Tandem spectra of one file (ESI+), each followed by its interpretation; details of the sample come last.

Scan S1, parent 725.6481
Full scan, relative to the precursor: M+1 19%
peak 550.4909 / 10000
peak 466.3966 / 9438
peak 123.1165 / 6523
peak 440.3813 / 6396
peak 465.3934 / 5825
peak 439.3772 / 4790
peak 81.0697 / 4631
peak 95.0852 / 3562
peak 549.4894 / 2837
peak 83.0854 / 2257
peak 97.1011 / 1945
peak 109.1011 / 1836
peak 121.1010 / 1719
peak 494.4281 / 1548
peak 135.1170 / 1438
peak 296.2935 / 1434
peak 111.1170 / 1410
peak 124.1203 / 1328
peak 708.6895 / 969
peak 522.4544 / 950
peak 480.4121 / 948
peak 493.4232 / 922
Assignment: Composition C44H86NO6+; not identified further. The selected precursor is its M+1 isotope peak. It comes off at 1176 s. Energy setting: 30.

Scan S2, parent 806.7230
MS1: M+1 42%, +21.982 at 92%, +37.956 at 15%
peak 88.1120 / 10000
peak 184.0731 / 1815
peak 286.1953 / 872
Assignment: Ion formula probably C50H96NO6+. It comes off at 1176 s. Energy setting: 30.
Annotated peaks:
88.1120 C5H14N+
184.0731 C9H12O4+•

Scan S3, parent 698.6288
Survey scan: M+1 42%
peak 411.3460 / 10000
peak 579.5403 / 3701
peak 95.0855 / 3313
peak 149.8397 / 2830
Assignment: Ion C42H84NO6+, likely [M+NH4]+ of C42H80O6; structure open. Class: Glycerolipids. It comes off at 1176 s. Energy setting: 30.
Annotated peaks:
95.0855 C7H11+
411.3460 C25H47O4+

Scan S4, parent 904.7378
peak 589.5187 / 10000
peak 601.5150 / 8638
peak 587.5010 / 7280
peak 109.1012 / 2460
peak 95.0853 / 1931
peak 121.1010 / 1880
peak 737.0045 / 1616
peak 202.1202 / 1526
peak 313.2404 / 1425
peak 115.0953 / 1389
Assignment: Ion formula probably C58H98NO6+. The spectrum may be mixed. It comes off at 1176 s. Energy setting: 30.
Annotated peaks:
95.0853 C7H11+
109.1012 C8H13+
121.1010 C9H13+
587.5010 C38H67O4+
589.5187 C38H69O4+

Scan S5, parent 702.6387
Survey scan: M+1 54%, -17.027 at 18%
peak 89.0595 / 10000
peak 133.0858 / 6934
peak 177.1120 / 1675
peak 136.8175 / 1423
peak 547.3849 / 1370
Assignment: Small ions: 133.0858 C6H13O3+, 89.0595 C4H9O2+. Commonly read as 133.0858 (polyethylene glycol unit), 89.0595 (polyethylene glycol unit), though other structures fit. No confident formula. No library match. It comes off at 1176 s. Energy setting: 30.

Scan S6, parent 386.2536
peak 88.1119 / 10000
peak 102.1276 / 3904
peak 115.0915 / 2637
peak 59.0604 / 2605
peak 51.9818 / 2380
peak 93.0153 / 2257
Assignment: Ion formula probably C20H36NO6+. This scan alone may not settle the call. The spectrum may be mixed. It comes off at 1177 s. Energy setting: 30.
Annotated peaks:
88.1119 C5H14N+
102.1276 C6H16N+

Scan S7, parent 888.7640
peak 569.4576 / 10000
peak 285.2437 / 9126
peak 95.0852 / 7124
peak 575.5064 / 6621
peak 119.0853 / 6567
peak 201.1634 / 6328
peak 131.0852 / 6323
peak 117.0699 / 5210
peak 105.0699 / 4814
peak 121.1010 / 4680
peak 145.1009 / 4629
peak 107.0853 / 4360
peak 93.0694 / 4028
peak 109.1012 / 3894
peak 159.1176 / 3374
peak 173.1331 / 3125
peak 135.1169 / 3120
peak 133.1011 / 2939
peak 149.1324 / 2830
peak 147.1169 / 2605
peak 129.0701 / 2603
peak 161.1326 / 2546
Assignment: Ion formula probably C55H102NO7+. The spectrum may be mixed. It comes off at 1177 s. Energy setting: 30.
Annotated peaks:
93.0694 C7H9+
95.0852 C7H11+
105.0699 C8H9+
107.0853 C8H11+
109.1012 C8H13+
117.0699 C9H9+
119.0853 C9H11+
121.1010 C9H13+
129.0701 C10H9+
131.0852 C10H11+
133.1011 C10H13+
135.1169 C10H15+
145.1009 C11H13+
147.1169 C11H15+
149.1324 C11H17+
161.1326 C12H17+
173.1331 C13H17+
201.1634 C15H21+
285.2437 C20H31N+•

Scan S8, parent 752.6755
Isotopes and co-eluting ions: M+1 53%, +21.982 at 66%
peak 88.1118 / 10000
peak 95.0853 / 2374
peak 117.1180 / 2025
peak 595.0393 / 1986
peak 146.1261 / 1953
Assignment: Ion formula probably C46H90NO6+. It comes off at 1177 s. Energy setting: 30.
Annotated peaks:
95.0853 C7H11+

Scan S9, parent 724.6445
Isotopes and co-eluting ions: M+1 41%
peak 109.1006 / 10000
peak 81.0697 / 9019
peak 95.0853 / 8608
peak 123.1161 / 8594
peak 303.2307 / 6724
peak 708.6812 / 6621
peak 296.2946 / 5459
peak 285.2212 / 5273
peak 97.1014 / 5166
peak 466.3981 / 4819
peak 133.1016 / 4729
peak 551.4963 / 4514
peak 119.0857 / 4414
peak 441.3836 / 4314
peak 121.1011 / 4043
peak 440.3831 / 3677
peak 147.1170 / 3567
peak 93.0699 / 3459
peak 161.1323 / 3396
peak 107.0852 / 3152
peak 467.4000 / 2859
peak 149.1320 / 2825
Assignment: Ion formula probably C44H86NO6+. It comes off at 1177 s. Energy setting: 30.
Annotated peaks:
81.0697 C6H9+
93.0699 C7H9+
95.0853 C7H11+
97.1014 C7H13+
107.0852 C8H11+
109.1006 C8H13+
119.0857 C9H11+
121.1011 C9H13+
123.1161 C9H15+
133.1016 C10H13+
147.1170 C11H15+
149.1320 C11H17+
161.1323 C12H17+
285.2212 C20H29O+
296.2946 C19H38NO+
303.2307 C20H31O2+

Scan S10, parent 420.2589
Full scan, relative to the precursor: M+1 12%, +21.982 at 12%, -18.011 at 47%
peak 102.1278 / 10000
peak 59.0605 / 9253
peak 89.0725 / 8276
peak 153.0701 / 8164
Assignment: Ion formula probably C20H38NO8+. This scan alone may not settle the call. It comes off at 1177 s. Energy setting: 30.
Annotated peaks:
102.1278 C6H16N+
153.0701 C12H9+

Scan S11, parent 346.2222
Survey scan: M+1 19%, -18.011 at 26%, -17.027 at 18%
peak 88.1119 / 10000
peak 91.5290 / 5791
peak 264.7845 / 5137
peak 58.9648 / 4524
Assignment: Ion formula probably C17H32NO6+. This scan alone may not settle the call. Some main peaks are unassigned, so the spectrum may be mixed. It comes off at 1177 s. Energy setting: 30.

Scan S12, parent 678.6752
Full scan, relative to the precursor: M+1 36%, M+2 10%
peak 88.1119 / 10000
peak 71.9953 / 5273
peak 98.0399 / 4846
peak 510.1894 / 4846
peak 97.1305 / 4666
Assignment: Composition C44H88NO3+; not identified further. This scan alone may not settle the call. Some main peaks are unassigned, so the spectrum may be mixed. It comes off at 1178 s. Energy setting: 30.

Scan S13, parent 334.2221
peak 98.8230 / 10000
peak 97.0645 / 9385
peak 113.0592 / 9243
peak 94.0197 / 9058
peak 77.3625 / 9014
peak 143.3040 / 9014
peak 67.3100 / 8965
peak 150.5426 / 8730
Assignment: Ion formula probably C16H32NO6+. This scan alone may not settle the call. Some main peaks are unassigned, so the spectrum may be mixed. The spectrum may be mixed. It comes off at 1178 s. Energy setting: 30.

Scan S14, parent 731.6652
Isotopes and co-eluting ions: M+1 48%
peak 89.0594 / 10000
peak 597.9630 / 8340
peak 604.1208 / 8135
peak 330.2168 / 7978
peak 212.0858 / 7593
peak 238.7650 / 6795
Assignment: Ion formula probably C46H87N2O4+. This ion alone may not settle the call. It comes off at 1178 s. Energy setting: 30.

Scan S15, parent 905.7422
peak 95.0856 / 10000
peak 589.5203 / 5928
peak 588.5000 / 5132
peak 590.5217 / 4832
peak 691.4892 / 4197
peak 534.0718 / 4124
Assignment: Ion formula probably C58H98NO6+. The selected precursor is its M+1 isotope peak. The spectrum may be mixed. It comes off at 1178 s. Energy setting: 30.

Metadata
Source: Caenorhabditis elegans
MS platform: Thermo Orbitrap ID-X Tribrid
Study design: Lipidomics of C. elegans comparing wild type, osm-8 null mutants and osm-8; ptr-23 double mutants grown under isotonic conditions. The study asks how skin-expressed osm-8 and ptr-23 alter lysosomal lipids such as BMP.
This injection: medium: NGM plates with OP50, 51 mM NaCl; material: whole worms (day 1 adults); genotype: osm-8(dr170) ptr-23(dr180) double mutant; method: positive mode lipidomics, C18; time: day 1 adult
Project: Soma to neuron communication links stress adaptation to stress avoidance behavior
